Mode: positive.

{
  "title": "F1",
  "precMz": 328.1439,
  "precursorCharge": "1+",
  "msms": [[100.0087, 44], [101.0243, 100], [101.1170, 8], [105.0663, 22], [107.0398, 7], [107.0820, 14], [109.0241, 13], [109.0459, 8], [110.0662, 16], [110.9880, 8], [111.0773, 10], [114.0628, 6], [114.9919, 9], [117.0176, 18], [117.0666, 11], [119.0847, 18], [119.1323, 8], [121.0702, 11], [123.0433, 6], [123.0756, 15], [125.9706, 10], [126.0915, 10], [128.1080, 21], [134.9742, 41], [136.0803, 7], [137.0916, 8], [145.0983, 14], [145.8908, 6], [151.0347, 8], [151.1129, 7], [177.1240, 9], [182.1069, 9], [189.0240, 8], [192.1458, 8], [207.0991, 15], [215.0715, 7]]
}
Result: Fragments with one fitting formula: 126.0915 C7H12NO+, 107.0820 C3H11N2O2+, 105.0663 C3H9N2O2+. Retention 16.5 min.

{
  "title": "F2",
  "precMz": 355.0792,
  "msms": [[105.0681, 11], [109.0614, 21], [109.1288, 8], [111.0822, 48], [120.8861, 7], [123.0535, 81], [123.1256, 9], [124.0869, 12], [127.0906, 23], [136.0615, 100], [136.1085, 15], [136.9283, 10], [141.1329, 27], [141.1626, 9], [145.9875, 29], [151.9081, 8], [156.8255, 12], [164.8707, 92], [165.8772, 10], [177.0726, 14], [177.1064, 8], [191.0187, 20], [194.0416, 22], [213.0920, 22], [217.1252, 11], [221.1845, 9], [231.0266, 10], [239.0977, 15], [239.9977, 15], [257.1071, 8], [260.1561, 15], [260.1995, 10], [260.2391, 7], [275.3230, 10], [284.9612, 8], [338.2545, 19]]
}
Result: Fragments with one fitting formula: 136.0615 C5H6N5+, 124.0869 C6H10N3+. Retention 16.3 min.

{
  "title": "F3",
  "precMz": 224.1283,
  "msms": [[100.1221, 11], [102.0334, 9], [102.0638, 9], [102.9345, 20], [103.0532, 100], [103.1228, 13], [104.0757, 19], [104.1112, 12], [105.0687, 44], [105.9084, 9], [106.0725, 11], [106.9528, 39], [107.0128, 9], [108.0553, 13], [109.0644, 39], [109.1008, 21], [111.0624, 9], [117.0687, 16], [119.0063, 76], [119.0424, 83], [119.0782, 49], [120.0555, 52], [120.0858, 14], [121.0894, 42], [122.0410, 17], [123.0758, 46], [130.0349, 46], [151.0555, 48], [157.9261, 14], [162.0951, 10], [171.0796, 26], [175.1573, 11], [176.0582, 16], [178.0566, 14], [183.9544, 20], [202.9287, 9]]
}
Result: Tentative composition C12H18NO3+. Much of the strong signal is not assigned to this ion. Retention 16.3 min.

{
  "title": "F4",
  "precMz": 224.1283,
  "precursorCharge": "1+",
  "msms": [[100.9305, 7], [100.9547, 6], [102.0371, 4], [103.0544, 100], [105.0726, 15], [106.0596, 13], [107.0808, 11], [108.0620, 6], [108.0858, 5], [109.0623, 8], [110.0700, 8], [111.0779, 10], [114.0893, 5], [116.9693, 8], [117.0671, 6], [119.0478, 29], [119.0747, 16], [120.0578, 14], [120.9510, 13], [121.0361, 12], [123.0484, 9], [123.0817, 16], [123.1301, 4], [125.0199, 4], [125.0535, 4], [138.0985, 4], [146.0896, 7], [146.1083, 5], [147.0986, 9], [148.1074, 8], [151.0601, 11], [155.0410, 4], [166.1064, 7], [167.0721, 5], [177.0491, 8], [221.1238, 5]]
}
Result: Tentative composition C12H18NO3+. Retention 16.8 min.

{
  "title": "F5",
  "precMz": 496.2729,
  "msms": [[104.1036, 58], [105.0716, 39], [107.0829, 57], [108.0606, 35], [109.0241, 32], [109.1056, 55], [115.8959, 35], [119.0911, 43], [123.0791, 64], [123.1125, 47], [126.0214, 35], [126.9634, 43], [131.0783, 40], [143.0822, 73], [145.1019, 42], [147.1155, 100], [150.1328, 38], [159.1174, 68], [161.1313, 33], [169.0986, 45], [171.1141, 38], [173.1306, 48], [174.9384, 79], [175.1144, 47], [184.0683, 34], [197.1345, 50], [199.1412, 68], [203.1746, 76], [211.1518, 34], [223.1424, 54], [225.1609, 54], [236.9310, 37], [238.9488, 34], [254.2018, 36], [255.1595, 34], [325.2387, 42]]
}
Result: Tentative composition C26H42NO6S+. A better scan would help confirm this. Much of the strong signal is not assigned to this ion. Retention 16.7 min.

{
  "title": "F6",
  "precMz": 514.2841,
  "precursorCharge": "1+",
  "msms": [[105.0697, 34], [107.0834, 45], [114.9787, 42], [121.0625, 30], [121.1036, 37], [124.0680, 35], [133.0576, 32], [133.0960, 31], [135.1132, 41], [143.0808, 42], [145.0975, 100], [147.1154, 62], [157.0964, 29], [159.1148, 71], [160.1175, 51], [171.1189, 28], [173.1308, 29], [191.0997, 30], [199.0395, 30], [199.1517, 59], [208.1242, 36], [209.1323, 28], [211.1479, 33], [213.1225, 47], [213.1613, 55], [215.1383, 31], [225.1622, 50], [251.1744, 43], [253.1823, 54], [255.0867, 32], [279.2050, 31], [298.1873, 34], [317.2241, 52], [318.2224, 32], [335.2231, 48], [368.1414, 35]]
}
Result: Ion formula C26H44NO7S+; adduct and structure open. A better scan would help confirm this. Much of the strong signal is not assigned to this ion. Retention 16.6 min.

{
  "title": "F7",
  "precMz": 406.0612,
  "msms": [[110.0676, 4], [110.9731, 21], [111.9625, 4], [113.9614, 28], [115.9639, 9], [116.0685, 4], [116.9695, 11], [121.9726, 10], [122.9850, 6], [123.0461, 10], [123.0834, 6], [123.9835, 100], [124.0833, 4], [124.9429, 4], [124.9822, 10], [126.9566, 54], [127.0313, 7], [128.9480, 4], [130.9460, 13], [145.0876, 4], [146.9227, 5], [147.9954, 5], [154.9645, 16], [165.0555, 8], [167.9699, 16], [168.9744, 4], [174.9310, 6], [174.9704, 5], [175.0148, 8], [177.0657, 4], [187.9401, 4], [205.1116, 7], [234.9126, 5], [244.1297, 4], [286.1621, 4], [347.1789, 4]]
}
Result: Likely inorganic or metal-containing ion. Retention 16.5 min.

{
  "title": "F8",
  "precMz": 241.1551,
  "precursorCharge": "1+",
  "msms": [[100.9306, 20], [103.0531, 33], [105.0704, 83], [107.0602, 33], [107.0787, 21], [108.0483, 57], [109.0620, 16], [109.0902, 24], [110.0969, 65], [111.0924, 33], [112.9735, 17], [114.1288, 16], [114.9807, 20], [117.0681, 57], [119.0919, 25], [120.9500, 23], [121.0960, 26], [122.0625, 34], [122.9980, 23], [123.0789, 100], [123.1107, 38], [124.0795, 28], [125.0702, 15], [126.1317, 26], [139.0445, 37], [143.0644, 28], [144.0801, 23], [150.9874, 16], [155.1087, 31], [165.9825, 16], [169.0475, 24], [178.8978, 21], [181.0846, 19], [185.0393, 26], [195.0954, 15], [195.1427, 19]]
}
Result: Tentative composition C12H21N2O3+. A better scan would help confirm this. Much of the strong signal is not assigned to this ion. Retention 16.5 min.

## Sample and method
Listed for the study as a whole: rat, mouse
Mass spectrometer: 6530 QTOF/MS
Preparation in this study: Plasma samples from orally dosed animals analysed by LC-MS/MS on an Agilent 6530 QTOF.
Sample metadata: time: 4 h; material: plasma
Title: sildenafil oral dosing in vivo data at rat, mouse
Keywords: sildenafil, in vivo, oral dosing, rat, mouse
